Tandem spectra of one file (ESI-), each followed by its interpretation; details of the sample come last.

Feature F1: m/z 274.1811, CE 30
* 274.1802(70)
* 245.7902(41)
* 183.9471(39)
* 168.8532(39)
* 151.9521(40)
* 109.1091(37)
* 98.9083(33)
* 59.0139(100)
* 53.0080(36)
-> Ion formula probably C17H24NO2-. This scan alone may not settle the call. Much of the strong signal is not assigned to this ion. The spectrum may be mixed. Observed at 0.9 min.

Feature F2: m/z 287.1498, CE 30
* 227.9738(11)
* 224.8858(7)
* 200.0314(6)
* 174.0728(7)
* 97.0662(8) [C6H9O-]
* 87.0089(11) [C3H3O3-]
* 71.0147(7) [C3H3O2-]
* 59.0139(100) [C2H3O2-]
-> Ion formula probably C14H23O6-. Estimated probability 0.62. The spectrum may be mixed. Observed at 1.0 min.

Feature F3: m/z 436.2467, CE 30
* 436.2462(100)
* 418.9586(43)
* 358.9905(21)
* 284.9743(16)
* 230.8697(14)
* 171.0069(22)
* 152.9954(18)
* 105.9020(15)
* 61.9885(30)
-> Ion formula probably C20H39NO7P-. This scan alone may not settle the call. Observed at 1.0 min.

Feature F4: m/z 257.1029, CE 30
* 193.1009(58)
* 153.0929(100) [C9H13O2-]
* 137.0971(56) [C9H13O-]
* 103.9805(54)
* 87.0088(66) [C3H3O3-]
* 59.0140(60) [C2H3O2-]
-> Ion formula probably C12H17O6-. Estimated probability 0.65. The spectrum may be mixed. Observed at 0.9 min.
Possible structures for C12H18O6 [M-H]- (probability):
  2-(1-methoxy-1-oxoheptan-3-ylidene)butanedioic acid, CCCCC(CC(=O)OC)=C(CC(=O)O)C(=O)O: 10%
  CC(=O)C(C)(C)C(=O)OOC(=O)C(C)(C)C(C)=O: 3%
  not listed: 87%

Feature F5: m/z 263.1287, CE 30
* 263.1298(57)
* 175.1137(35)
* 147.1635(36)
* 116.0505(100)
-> Composition C15H19O4-; not identified further. This scan alone may not settle the call. The spectrum may be mixed. Observed at 1.0 min.

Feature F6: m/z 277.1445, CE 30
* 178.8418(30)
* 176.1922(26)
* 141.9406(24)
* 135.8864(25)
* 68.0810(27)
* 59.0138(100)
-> Ion formula probably C16H21O4-. Much of the strong signal is not assigned to this ion. The spectrum may be mixed. Observed at 0.9 min.

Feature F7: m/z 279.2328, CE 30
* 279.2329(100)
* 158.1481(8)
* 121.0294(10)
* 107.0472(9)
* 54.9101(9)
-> Ion formula probably C18H31O2-. This scan alone may not settle the call. The spectrum may be mixed. Observed at 0.9 min.

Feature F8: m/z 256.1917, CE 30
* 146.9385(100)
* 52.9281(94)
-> Composition C14H26NO3-; not identified further. This scan alone may not settle the call. The spectrum may be mixed. Observed at 0.9 min.

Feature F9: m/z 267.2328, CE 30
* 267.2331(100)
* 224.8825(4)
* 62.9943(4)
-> Ion formula probably C17H31O2-. This scan alone may not settle the call. Observed at 1.0 min.

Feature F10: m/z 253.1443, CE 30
* 253.1476(20)
* 209.1549(100) [C13H21O2- (CO2 lost)]
* 151.0768(12) [C9H11O2-]
* 84.9099(11)
-> Likely formula C14H22O4 ([M-H]-, ion C14H21O4-). Estimated probability 0.89. The spectrum may be mixed. Observed at 0.9 min.
Possible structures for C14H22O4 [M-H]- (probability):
  C=C1C(=O)OC(CCCCCCCC)C1C(=O)O: 26%
  4-methyl-2-octyl-5-oxo-2H-furan-3-carboxylic acid, CCCCCCCCC1OC(=O)C(C)=C1C(=O)O: 4%
  not listed: 70%

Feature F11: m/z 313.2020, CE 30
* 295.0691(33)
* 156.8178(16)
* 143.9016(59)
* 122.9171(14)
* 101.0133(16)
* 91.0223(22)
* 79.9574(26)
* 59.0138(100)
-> Composition C17H29O5-; not identified further. This scan alone may not settle the call. Much of the strong signal is not assigned to this ion. The spectrum may be mixed. Observed at 1.0 min.

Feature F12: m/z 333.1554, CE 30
* 263.2837(20)
* 143.0712(29) [C7H11O3-]
* 87.0088(36) [C3H3O3-]
* 59.0138(100) [C2H3O2-]
-> Ion formula probably C15H25O8-. Estimated probability 0.72. Observed at 0.9 min.

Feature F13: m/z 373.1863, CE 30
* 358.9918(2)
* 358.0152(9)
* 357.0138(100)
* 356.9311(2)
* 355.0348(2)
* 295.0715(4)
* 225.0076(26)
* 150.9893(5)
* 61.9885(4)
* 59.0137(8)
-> Ion formula probably C18H29O8-. Another ion of the same compound would help confirm this. Much of the strong signal is not assigned to this ion. The spectrum may be mixed. Observed at 0.9 min.

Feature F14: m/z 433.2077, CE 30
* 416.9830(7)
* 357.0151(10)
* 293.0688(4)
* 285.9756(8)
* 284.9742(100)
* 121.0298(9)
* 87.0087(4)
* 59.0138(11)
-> Ion formula probably C20H33O10-. This scan alone may not settle the call. Much of the strong signal is not assigned to this ion. The spectrum may be mixed. Observed at 1.0 min.

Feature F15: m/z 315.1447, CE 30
* 315.1451(22) [C15H23O7- precursor]
* 231.8080(11)
* 219.0737(13)
* 83.0493(12) [C5H7O-]
* 59.0138(100) [C2H3O2-]
-> Ion formula probably C15H23O7-. Estimated probability 0.59. The spectrum may be mixed. Observed at 0.9 min.

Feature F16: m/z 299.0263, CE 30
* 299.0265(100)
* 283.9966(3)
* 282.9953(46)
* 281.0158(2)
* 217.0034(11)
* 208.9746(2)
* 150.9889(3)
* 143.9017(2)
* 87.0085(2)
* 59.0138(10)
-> Formula candidates: C9H15O7S2- (score 0.10, explains 61%). Observed at 1.0 min.

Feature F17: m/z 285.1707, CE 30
* 267.1968(12)
* 59.0138(100) [C2H3O2-]
-> Ion formula probably C15H25O5-. This scan alone may not settle the call. Estimated probability 0.84. The spectrum may be mixed. Observed at 1.0 min.

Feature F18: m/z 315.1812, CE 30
* 223.0270(13)
* 196.9103(12)
* 87.0088(27) [C3H3O3-]
* 59.0138(100) [C2H3O2-]
-> Ion formula probably C16H27O6-. Estimated probability 0.88. The spectrum may be mixed. Observed at 1.0 min.

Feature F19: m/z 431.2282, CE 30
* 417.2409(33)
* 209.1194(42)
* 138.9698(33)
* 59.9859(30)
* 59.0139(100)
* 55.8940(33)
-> Composition C21H35O9-; not identified further. This scan alone may not settle the call. Observed at 1.0 min.

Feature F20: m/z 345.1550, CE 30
* 345.1557(28) [C16H25O8- precursor]
* 300.3166(12)
* 226.0399(14)
* 192.1612(13)
* 176.9285(13)
* 87.0085(26) [C3H3O3-]
* 59.0138(100) [C2H3O2-]
-> Ion formula probably C16H25O8-. Estimated probability 0.65. The spectrum may be mixed. Observed at 1.0 min.

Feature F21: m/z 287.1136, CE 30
* 287.1149(21) [C13H19O7- precursor]
* 239.2434(9)
* 87.0084(15) [C3H3O3-]
* 59.0138(100) [C2H3O2-]
-> Ion formula probably C13H19O7-. Estimated probability 0.64. The spectrum may be mixed. Observed at 0.9 min.

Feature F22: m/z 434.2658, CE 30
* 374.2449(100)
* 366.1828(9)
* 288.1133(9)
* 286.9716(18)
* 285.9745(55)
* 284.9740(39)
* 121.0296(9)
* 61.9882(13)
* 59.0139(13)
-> Precursor loses C2H4O2 to 374.2449. The spectrum may be mixed. Observed at 0.9 min.

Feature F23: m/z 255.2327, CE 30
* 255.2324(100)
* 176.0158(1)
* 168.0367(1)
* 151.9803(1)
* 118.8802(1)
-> Ion formula probably C16H31O2-. This scan alone may not settle the call. Observed at 1.0 min.

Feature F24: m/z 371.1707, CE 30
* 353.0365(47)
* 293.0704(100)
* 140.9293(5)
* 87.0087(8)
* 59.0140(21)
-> Ion formula probably C18H27O8-. Another ion of the same compound would help confirm this. Much of the strong signal is not assigned to this ion. The spectrum may be mixed. Observed at 1.0 min.

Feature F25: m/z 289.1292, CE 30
* 289.1304(25) [C13H21O7- precursor]
* 209.9052(14)
* 203.2211(15)
* 126.8367(16)
* 59.0137(100) [C2H3O2-]
-> Composition C13H21O7-; not identified further. This scan alone may not settle the call. Estimated probability 0.95. Observed at 1.0 min.

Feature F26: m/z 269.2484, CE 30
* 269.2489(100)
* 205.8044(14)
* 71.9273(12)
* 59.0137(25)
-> Ion formula probably C17H33O2-. The spectrum may be mixed. Observed at 1.0 min.

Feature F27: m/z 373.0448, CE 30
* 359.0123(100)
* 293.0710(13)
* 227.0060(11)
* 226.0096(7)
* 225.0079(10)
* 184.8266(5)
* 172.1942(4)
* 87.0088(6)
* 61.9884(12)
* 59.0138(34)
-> Not annotated. Observed at 1.0 min.

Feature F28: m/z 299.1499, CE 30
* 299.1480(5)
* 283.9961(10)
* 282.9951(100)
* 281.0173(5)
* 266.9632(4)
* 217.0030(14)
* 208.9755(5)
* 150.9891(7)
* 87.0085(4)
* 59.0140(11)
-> Ion formula probably C15H23O6-. Another ion of the same compound would help confirm this. The spectrum may be mixed. Observed at 0.9 min.

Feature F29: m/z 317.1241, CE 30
* 284.9749(20)
* 235.9744(26)
* 234.9766(16)
* 229.1611(23)
* 99.0455(35) [C5H7O2-]
* 95.0504(11) [C6H7O-]
* 87.0087(16) [C3H3O3-]
* 59.0138(100) [C2H3O2-]
* 57.0347(13) [C3H5O-]
-> Ion formula probably C14H21O8-. This scan alone may not settle the call. Estimated probability 0.82. The spectrum may be mixed. Observed at 1.0 min.

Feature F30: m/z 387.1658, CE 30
* 141.0164(21)
* 87.0091(16) [C3H3O3-]
* 59.0138(100) [C2H3O2-]
-> Ion formula probably C18H27O9-. This scan alone may not settle the call. Estimated probability 0.88. The spectrum may be mixed. Observed at 1.0 min.

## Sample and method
Acquired on: Thermo Orbitrap ID-X Tribrid
Study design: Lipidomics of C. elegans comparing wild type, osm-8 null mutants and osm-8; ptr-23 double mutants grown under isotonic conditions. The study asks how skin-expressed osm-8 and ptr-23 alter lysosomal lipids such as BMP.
Method: negative mode lipidomics, C18
Run type: pooled QC
Sample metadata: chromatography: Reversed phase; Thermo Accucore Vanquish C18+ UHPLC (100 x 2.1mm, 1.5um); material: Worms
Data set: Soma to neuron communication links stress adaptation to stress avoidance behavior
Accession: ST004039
